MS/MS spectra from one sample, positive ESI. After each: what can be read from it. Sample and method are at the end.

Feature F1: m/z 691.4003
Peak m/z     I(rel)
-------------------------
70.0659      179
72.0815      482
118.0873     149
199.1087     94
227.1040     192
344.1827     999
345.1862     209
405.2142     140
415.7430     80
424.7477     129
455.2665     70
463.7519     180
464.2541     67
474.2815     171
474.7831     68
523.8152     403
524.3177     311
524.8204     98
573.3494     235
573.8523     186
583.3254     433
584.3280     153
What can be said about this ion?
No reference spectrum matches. No confident formula. Fragments with one fitting formula: 118.0873 C5H12NO2+, 72.0815 C4H10N+, 70.0659 C4H8N+. Commonly read as 70.0659 (proline immonium), though other structures fit. RT 329 s.

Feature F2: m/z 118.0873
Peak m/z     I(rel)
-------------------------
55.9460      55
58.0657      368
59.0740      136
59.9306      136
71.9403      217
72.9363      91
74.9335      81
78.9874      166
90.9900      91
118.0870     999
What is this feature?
Ion formula probably C5H12NO2+. The call may need more than this one scan. RT 367 s.

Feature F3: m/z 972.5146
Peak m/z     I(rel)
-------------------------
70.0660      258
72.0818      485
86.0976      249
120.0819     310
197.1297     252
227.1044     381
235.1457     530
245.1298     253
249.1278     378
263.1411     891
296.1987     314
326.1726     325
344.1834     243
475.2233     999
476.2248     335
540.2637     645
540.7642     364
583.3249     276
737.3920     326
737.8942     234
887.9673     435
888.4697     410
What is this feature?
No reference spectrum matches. No confident formula. Fragments with one fitting formula: 120.0819 C8H10N+, 86.0976 C5H12N+, 72.0818 C4H10N+, 70.0660 C4H8N+. Commonly read as 120.0819 (phenylalanine immonium), 86.0976 (leucine or isoleucine immonium), 70.0660 (proline immonium), though other structures fit. RT 328 s.

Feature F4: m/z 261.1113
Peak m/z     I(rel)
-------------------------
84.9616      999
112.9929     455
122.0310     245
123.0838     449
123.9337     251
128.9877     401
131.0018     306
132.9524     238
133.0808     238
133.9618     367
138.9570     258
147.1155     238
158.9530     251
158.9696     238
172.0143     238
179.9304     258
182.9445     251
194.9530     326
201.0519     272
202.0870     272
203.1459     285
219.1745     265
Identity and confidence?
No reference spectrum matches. No confident formula. RT 366 s.

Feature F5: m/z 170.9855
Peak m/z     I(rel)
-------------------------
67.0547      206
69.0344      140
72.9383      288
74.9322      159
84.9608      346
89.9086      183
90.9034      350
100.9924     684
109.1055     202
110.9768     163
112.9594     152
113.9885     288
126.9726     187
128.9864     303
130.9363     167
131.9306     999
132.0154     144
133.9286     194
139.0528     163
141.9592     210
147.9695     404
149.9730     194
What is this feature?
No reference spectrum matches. No confident formula. RT 379 s.

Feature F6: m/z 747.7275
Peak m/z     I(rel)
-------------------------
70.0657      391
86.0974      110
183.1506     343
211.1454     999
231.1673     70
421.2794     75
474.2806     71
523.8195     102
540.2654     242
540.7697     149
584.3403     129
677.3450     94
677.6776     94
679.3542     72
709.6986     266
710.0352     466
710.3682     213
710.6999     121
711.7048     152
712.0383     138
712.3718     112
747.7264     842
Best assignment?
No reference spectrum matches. No confident formula. Precursor loses 2 H2O to 711.7048. Fragments with one fitting formula: 86.0974 C5H12N+, 70.0657 C4H8N+. Commonly read as 70.0657 (proline immonium), though other structures fit. RT 339 s.

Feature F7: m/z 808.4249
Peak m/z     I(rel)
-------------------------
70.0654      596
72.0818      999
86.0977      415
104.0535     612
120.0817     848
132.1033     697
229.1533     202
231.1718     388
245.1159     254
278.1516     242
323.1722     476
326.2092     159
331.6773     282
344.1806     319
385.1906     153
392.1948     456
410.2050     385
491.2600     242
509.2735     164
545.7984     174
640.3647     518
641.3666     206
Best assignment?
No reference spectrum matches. No confident formula. Fragments with one fitting formula: 132.1033 C6H14NO2+, 120.0817 C8H10N+, 86.0977 C5H12N+, 72.0818 C4H10N+, 70.0654 C4H8N+. Commonly read as 120.0817 (phenylalanine immonium), 86.0977 (leucine or isoleucine immonium), 70.0654 (proline immonium), though other structures fit. RT 323 s.

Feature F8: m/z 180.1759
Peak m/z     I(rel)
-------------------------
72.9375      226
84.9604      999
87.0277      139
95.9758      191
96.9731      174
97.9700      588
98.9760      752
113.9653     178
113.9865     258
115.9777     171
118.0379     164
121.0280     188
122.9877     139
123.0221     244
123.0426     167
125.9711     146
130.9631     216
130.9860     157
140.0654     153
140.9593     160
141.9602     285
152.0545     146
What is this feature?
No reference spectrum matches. No confident formula. RT 357 s.

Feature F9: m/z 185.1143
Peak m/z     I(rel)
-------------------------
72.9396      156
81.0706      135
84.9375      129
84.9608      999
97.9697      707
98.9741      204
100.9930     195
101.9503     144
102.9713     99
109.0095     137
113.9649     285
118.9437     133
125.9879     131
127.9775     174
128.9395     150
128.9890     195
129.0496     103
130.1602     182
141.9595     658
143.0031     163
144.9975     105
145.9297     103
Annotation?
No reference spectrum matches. No confident formula. RT 360 s.

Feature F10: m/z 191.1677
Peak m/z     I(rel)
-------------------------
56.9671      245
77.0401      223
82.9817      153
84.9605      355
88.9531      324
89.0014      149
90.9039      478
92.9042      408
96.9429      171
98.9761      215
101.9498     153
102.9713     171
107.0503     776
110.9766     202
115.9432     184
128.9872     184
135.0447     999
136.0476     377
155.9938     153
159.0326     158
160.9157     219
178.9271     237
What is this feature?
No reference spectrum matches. No confident formula. RT 374 s.

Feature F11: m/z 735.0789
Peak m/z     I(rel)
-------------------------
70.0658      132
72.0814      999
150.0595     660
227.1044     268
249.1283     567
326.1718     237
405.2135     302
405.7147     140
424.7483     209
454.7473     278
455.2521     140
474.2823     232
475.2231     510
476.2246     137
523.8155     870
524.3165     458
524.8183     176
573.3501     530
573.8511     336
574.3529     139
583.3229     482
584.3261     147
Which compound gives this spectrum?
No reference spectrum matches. No confident formula. Fragments with one fitting formula: 72.0814 C4H10N+, 70.0658 C4H8N+. RT 334 s.

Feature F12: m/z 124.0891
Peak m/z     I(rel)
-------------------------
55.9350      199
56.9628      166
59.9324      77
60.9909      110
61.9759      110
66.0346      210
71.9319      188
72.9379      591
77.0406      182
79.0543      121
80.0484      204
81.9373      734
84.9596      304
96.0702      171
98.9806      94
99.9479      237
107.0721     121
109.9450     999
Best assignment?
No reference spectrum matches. No confident formula. Fragments with one fitting formula: 79.0543 C6H7+, 66.0346 C4H4N+. RT 378 s.

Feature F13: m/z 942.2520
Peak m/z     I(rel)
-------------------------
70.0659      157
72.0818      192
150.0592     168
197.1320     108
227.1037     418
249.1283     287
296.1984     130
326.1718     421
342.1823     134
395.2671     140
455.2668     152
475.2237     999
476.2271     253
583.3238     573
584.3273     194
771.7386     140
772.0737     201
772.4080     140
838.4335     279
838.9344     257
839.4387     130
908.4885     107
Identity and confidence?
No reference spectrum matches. No confident formula. Fragments with one fitting formula: 72.0818 C4H10N+, 70.0659 C4H8N+. Commonly read as 70.0659 (proline immonium), though other structures fit. RT 327 s.

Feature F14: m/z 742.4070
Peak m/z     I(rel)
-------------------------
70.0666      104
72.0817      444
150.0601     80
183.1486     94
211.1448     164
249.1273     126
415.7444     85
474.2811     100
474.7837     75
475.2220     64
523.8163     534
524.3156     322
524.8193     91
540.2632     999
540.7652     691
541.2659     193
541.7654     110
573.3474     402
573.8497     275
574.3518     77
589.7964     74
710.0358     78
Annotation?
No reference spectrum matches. No confident formula. Fragments with one fitting formula: 72.0817 C4H10N+, 70.0666 C4H8N+. RT 339 s.

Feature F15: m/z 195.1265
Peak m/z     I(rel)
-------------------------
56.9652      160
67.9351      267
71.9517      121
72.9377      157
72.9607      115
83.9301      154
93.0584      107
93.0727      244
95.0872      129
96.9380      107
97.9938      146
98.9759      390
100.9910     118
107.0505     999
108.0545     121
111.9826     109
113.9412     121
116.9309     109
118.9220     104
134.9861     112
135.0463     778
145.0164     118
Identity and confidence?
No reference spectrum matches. No confident formula. RT 387 s.

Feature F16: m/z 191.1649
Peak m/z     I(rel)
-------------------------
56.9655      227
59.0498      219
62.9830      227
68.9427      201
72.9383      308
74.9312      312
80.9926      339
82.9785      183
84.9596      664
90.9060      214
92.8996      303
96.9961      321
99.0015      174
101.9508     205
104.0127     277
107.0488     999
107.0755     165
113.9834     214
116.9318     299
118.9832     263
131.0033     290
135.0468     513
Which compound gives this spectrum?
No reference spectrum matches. No confident formula. Fragments with one fitting formula: 59.0498 C3H7O+. RT 371 s.

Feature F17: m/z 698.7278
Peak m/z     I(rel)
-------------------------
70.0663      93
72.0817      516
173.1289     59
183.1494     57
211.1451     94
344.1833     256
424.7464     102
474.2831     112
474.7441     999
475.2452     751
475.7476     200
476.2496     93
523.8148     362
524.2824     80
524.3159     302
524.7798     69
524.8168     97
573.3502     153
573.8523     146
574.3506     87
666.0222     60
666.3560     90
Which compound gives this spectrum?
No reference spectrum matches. No confident formula. Fragments with one fitting formula: 72.0817 C4H10N+, 70.0663 C4H8N+. RT 330 s.

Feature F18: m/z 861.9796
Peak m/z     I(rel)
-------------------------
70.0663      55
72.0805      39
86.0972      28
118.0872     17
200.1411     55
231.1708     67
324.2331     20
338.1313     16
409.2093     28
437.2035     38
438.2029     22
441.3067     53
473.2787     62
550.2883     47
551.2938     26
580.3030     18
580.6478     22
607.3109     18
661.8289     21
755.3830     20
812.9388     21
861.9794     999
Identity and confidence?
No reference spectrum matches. No confident formula. Fragments with one fitting formula: 118.0872 C5H12NO2+, 86.0972 C5H12N+, 72.0805 C4H10N+, 70.0663 C4H8N+. Commonly read as 86.0972 (leucine or isoleucine immonium), 70.0663 (proline immonium), though other structures fit. RT 335 s.

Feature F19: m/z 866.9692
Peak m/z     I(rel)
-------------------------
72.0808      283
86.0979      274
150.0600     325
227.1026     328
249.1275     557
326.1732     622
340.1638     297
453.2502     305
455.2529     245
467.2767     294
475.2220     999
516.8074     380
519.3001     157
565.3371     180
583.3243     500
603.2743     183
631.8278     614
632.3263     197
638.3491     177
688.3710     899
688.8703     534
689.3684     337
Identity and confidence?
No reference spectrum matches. No confident formula. Fragments with one fitting formula: 86.0979 C5H12N+, 72.0808 C4H10N+. Commonly read as 86.0979 (leucine or isoleucine immonium), though other structures fit. RT 342 s.

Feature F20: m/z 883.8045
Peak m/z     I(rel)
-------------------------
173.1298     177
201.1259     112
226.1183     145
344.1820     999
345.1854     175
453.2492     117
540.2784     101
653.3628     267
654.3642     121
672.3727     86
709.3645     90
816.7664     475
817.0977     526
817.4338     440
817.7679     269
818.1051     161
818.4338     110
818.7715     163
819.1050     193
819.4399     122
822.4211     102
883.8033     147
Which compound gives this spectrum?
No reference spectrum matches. No confident formula. RT 327 s.

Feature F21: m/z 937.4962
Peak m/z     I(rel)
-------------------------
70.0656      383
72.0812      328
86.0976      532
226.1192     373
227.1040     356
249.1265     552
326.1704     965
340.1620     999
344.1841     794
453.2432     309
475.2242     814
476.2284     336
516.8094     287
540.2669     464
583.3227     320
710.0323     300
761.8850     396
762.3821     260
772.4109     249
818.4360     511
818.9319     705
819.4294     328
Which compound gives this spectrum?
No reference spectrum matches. No confident formula. Fragments with one fitting formula: 86.0976 C5H12N+, 72.0812 C4H10N+, 70.0656 C4H8N+. Commonly read as 86.0976 (leucine or isoleucine immonium), 70.0656 (proline immonium), though other structures fit. RT 344 s.

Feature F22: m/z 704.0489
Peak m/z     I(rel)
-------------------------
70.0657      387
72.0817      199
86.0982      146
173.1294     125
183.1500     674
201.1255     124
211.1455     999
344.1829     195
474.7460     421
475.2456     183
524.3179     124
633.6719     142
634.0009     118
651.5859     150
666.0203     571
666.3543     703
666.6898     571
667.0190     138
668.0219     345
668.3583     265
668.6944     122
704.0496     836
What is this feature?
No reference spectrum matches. No confident formula. Fragments with one fitting formula: 72.0817 C4H10N+, 70.0657 C4H8N+. Commonly read as 70.0657 (proline immonium), though other structures fit. RT 331 s.

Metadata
Organism or sample type: Fusarium domesticum
Mass spectrometer: impact
Medium: cheese curd agar
Treatment: monoculture (no partner)
Strain: 554A
Project: Fungi IKproject pooledbiologicalreplicates MS2
Keywords: fungi
MassIVE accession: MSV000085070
